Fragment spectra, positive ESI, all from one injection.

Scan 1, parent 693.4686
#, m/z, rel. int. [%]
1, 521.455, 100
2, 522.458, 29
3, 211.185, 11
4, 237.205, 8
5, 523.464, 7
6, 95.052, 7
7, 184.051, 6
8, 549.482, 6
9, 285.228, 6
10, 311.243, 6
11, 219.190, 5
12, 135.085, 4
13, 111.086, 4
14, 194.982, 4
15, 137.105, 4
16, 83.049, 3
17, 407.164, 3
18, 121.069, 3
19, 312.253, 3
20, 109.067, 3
Best ion formula, uncertain: C36H70O10P+. It comes off at 3.5 min.
Peak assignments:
- 521.455 = C33H61O4+

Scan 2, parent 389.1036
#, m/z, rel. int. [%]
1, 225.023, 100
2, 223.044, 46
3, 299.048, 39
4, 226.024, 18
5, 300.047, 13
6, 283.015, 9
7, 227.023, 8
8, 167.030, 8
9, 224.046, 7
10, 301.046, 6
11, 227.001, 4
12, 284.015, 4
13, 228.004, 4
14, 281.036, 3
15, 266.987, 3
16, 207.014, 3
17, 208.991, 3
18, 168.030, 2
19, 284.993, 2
No annotation. It comes off at 3.6 min.

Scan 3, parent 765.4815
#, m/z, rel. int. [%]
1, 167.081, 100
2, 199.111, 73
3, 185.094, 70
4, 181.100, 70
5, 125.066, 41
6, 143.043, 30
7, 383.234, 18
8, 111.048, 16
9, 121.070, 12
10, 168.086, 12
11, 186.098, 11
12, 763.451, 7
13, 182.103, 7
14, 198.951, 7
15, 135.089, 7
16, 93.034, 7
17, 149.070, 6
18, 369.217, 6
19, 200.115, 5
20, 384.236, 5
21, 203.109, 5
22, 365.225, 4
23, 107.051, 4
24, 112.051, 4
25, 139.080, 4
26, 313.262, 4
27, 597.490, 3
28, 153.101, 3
Not annotated. It comes off at 4.4 min.

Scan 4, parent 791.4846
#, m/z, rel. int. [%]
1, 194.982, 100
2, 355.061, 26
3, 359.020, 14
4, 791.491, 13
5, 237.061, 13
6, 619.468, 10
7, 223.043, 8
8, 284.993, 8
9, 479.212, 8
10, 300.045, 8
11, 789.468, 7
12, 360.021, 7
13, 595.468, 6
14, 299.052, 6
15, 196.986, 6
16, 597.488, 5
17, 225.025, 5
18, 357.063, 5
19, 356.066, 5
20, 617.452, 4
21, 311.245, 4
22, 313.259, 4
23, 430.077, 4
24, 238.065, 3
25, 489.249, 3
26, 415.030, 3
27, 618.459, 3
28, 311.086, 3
Ion C42H73NaO10P+, likely [M+Na]+ of C42H73O10P; structure open. Likely class: Glycerophospholipids. Confidence 0.76. It comes off at 5.9 min.
Peak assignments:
- 194.982 = C6H5NaO4P+
- 597.488 = C39H65O4+
- 617.452 = C32H67NaO7P+
- 791.491 = precursor

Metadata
Instrument: impact HD
Run type: blank
Title: Pseudo-nitzschia multistriata
